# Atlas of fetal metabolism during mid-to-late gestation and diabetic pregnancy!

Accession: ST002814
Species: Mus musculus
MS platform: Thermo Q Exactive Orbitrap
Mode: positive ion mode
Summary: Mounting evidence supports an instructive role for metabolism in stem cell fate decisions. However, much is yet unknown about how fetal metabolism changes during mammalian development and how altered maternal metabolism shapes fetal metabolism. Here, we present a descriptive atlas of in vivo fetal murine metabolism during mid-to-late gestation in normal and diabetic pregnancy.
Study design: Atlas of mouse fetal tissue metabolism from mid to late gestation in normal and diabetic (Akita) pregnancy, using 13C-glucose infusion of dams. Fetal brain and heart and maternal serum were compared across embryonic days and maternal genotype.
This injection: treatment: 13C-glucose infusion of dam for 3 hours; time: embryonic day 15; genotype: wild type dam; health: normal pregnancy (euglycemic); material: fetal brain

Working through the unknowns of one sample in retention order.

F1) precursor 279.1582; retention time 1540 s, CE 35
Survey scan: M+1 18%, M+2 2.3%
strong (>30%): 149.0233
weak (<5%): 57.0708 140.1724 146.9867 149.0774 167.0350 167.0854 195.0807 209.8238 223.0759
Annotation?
Tentatively MEHP, CCCCC(CC)COC(=O)c1ccccc1C(=O)O (C16H22O4, [M+H]+). Class: Benzene and substituted derivatives.
Possible structures for C16H22O4 [M+H]+ (probability): MEHP, CCCCC(CC)COC(=O)c1ccccc1C(=O)O, p=0.64; Octyl hydrogen phthalate, CCCCCCCCOC(=O)c1ccccc1C(=O)O, p=0.04; none of these, p=0.32
Peak formulas, by exact mass: 195.0807: C14H11O+ loss of C2H12O3; 149.0233: C8H5O3+

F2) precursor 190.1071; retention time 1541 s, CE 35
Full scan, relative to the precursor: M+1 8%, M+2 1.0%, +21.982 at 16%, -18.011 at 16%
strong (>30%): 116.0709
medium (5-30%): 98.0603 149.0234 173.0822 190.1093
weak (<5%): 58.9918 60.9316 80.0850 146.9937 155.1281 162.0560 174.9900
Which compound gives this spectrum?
Composition C8H16NO4+; not identified further. Class: Carboxylic acids and derivatives. A better scan would help confirm this.
Peak formulas, by exact mass: 190.1093: C8H16NO4+ precursor; 116.0709: C5H10NO2+ loss of C3H6O2; 98.0603: C5H8NO+ loss of C3H8O3

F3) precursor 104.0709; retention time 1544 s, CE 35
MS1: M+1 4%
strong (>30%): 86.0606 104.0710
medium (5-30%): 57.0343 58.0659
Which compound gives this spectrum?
Tentatively 3-aminoisobutanoic acid, CC(CN)C(=O)O (C4H9NO2, [M+H]+).
Possible structures for C4H9NO2 [M+H]+ (probability): 3-aminoisobutanoic acid, CC(CN)C(=O)O, p=0.62; none of these, p=0.38
Peak formulas, by exact mass: 104.0710: C4H10NO2+ precursor; 86.0606: C4H8NO+ loss of H2O; 58.0659: C3H8N+ loss of CH2O2; 57.0343: C3H5O+ loss of CH5NO

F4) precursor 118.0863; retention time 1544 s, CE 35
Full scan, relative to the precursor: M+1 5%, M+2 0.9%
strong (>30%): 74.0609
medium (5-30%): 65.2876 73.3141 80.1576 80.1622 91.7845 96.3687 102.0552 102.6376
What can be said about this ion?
Composition C5H12NO2+; not identified further. Some main peaks are unassigned, so the spectrum may be mixed.

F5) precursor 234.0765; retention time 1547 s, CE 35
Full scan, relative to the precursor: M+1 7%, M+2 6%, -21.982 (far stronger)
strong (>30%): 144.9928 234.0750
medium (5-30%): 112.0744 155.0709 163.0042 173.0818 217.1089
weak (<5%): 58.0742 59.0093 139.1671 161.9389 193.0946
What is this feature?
C7H17NNaO4S+; most likely C7H17NO4S as [M+Na]+. No structure assigned. Class: Organic sulfonic acids and derivatives. A better scan would help confirm this.
Possible structures for C7H17NO4S [M+Na]+ (probability): C[N+](C)(CCO)CCCS(=O)(=O)[O-], p=0.43; none of these, p=0.57
Peak formulas, by exact mass: 234.0750: C7H17NNaO4S+ precursor; 163.0042: C3H8NaO4S+ loss of C4H9N; 144.9928: C3H6NaO3S+ loss of C4H11NO

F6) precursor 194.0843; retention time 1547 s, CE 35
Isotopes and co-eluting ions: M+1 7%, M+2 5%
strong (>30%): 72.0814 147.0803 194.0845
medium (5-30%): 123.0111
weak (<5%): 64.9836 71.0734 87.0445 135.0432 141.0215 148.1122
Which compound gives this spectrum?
C7H16NO3S+; most likely C7H17NO4S as [M+H-H2O]+. No structure assigned. A better scan would help confirm this.
Possible structures for C7H17NO4S [M+H-H2O]+ (probability): 3-[2-hydroxypropyl(methyl)amino]propane-1-sulfonic acid, CC(O)CN(C)CCCS(=O)(=O)O, p=0.32; none of these, p=0.68
Peak formulas, by exact mass: 194.0845: C7H16NO3S+ precursor; 123.0111: C3H7O3S+ loss of C4H9N; 87.0445: C4H7O2+; 72.0814: C4H10N+

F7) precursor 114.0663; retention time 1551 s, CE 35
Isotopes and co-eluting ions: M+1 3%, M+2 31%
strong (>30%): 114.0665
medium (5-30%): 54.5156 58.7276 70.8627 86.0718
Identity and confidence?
Composition C4H8N3O+; not identified further. A better scan would help confirm this.

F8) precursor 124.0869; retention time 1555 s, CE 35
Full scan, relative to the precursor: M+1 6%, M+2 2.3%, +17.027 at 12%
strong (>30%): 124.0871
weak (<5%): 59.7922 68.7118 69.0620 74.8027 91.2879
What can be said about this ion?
Composition C6H10N3+; not identified further. A better scan would help confirm this.

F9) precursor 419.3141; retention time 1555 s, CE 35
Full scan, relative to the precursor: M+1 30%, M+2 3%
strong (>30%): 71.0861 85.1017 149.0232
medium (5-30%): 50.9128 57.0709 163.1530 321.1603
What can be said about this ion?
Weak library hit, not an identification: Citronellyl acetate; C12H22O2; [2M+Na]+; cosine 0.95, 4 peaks. Candidate ion formulas, none certain: C26H43O4+, score 0.82. Under C26H43O4+: main product ions: 149.0232 C8H5O3+, 85.1017 C6H13+, 71.0861 C5H11+, 57.0709 C4H9+.

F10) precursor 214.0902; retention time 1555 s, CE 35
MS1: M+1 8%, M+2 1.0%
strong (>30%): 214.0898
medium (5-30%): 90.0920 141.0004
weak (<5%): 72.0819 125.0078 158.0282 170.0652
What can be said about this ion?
Ion formula probably C7H18NO4S+. What was isolated is the M+2 isotope of that ion.

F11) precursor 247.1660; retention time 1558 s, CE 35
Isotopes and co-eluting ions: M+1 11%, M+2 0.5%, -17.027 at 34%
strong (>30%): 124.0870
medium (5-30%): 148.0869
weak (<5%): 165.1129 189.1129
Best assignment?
Ion formula probably C12H19N6+.
Peak formulas, by exact mass: 165.1129: C8H13N4+ loss of C4H6N2; 148.0869: C8H10N3+ loss of C4H9N3; 124.0870: C6H10N3+

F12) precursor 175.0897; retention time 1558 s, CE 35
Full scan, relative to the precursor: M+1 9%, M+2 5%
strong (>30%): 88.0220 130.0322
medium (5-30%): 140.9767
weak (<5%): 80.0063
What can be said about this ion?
C7H15N2OS+; most likely C7H14N2OS as [M+H]+. No structure assigned. A better scan would help confirm this.
Possible structures for C7H14N2OS [M+H]+ (probability): N,N-dimethylmorpholine-4-carbothioamide, CN(C)C(=S)N1CCOCC1, p=0.29; 1,1,3-trimethyl-3-(2-oxopropyl)thiourea, CC(=O)CN(C)C(=S)N(C)C, p=0.05; N-ethyl-3-(ethylamino)-3-sulfanylidenepropanamide, CCNC(=O)CC(=S)NCC, p=0.03; none of these, p=0.63
Peak formulas, by exact mass: 130.0322: C5H8NOS+ loss of C2H7N; 88.0220: C3H6NS+ loss of C4H9NO

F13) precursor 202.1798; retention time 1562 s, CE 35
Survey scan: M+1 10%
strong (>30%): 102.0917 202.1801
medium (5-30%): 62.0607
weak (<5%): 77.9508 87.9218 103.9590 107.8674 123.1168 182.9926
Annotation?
Likely 4-Hydroxy-1-(2-hydroxyethyl)-2,2,6,6-tetramethylpiperidine, CC1(C)CC(O)CC(C)(C)N1CCO (C11H23NO2, [M+H]+). Class: Piperidines.
Possible structures for C11H23NO2 [M+H]+ (probability): 4-Hydroxy-1-(2-hydroxyethyl)-2,2,6,6-tetramethylpiperidine, CC1(C)CC(O)CC(C)(C)N1CCO, p=0.76; 1-(2-hydroxyethyl)-2,2,5,6-tetramethylpiperidin-4-ol, CC1C(O)CC(C)(C)N(CCO)C1C, p=0.04; 1-(2-hydroxyethyl)-2,2,5,5-tetramethylpiperidin-4-ol, CC1(C)CN(CCO)C(C)(C)CC1O, p=0.04; none of these, p=0.16
Peak formulas, by exact mass: 202.1801: C11H24NO2+ precursor; 123.1168: C9H15+ loss of C2H9NO2; 102.0917: C5H12NO+; 62.0607: C2H8NO+

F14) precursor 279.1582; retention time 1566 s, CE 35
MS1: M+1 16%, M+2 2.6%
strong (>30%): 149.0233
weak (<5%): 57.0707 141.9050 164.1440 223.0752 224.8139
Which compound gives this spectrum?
[M+H]+ of C16H22O4; a weak lead is Diisobutyl phthalate, CC(C)COC(=O)c1ccccc1C(=O)OCC(C)C or something close to it. Class: Benzene and substituted derivatives.
Possible structures for C16H22O4 [M+H]+ (probability): Dibutyl phthalate, CCCCOC(=O)c1ccccc1C(=O)OCCCC, p=0.29; Diisobutyl phthalate, CC(C)COC(=O)c1ccccc1C(=O)OCC(C)C, p=0.08; MEHP, CCCCC(CC)COC(=O)c1ccccc1C(=O)O, p=0.04; Octyl hydrogen phthalate, CCCCCCCCOC(=O)c1ccccc1C(=O)O, p=0.04; none of these, p=0.55
Peak formulas, by exact mass: 149.0233: C8H5O3+

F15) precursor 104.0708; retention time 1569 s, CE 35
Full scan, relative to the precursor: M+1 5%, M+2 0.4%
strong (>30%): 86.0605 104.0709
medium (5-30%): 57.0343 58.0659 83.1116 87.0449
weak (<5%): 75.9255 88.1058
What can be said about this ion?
Tentatively 3-aminoisobutanoic acid, CC(CN)C(=O)O (C4H9NO2, [M+H]+).
Possible structures for C4H9NO2 [M+H]+ (probability): 3-aminoisobutanoic acid, CC(CN)C(=O)O, p=0.62; none of these, p=0.38
Peak formulas, by exact mass: 104.0709: C4H10NO2+ precursor; 87.0449: C4H7O2+ loss of NH3; 86.0605: C4H8NO+ loss of H2O; 58.0659: C3H8N+ loss of CH2O2; 57.0343: C3H5O+ loss of CH5NO

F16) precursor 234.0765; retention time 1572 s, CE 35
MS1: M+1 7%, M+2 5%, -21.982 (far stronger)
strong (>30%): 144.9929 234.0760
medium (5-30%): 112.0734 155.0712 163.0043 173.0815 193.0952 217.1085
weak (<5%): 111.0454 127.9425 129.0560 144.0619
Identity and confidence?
Tentatively C[N+](C)(CCO)CCCS(=O)(=O)[O-] (C7H17NO4S, [M+Na]+). Class: Organic sulfonic acids and derivatives.
Possible structures for C7H17NO4S [M+Na]+ (probability): C[N+](C)(CCO)CCCS(=O)(=O)[O-], p=0.59; none of these, p=0.41
Peak formulas, by exact mass: 234.0760: C7H17NNaO4S+ precursor; 163.0043: C3H8NaO4S+ loss of C4H9N; 144.9929: C3H6NaO3S+ loss of C4H11NO; 112.0734: C4H11NNaO+

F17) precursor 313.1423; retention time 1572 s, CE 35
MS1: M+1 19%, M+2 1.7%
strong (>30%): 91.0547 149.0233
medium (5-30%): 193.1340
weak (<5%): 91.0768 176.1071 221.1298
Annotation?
Likely Benzyl butyl phthalate, CCCCOC(=O)c1ccccc1C(=O)OCc1ccccc1 or a close isomer (C19H20O4, [M+H]+). Class: Benzene and substituted derivatives.
Possible structures for C19H20O4 [M+H]+ (probability): Benzyl butyl phthalate, CCCCOC(=O)c1ccccc1C(=O)OCc1ccccc1, p=0.86; none of these, p=0.14
Peak formulas, by exact mass: 149.0233: C8H5O3+; 91.0547: C7H7+

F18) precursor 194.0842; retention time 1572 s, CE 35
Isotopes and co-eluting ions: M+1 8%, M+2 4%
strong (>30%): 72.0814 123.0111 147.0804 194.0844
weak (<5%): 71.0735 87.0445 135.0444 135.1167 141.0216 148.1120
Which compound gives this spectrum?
C7H16NO3S+; most likely C7H17NO4S as [M+H-H2O]+. No structure assigned. A better scan would help confirm this.
Possible structures for C7H17NO4S [M+H-H2O]+ (probability): 3-[2-hydroxypropyl(methyl)amino]propane-1-sulfonic acid, CC(O)CN(C)CCCS(=O)(=O)O, p=0.32; none of these, p=0.68
Peak formulas, by exact mass: 194.0844: C7H16NO3S+ precursor; 123.0111: C3H7O3S+ loss of C4H9N; 87.0445: C4H7O2+; 72.0814: C4H10N+

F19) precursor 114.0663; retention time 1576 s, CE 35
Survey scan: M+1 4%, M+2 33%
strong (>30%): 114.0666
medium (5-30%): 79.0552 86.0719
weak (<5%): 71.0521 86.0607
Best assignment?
Ion formula probably C4H8N3O+.

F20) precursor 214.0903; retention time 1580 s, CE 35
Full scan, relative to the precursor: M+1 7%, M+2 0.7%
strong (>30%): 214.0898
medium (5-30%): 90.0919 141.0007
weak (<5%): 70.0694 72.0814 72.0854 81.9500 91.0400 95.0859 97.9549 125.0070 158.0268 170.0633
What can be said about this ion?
Ion formula probably C7H18NO4S+. What was isolated is the M+2 isotope of that ion.

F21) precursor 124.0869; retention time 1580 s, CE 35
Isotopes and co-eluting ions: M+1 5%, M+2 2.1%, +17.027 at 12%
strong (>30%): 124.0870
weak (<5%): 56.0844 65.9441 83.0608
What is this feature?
Ion formula probably C6H10N3+.
Peak formulas, by exact mass: 124.0870: C6H10N3+ precursor; 83.0608: C4H7N2+ loss of C2H3N

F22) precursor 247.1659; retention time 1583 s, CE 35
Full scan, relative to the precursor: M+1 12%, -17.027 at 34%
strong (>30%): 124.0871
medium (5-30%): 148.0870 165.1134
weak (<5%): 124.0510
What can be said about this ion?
Ion formula probably C12H19N6+.
Peak formulas, by exact mass: 165.1134: C8H13N4+ loss of C4H6N2; 148.0870: C8H10N3+ loss of C4H9N3; 124.0871: C6H10N3+
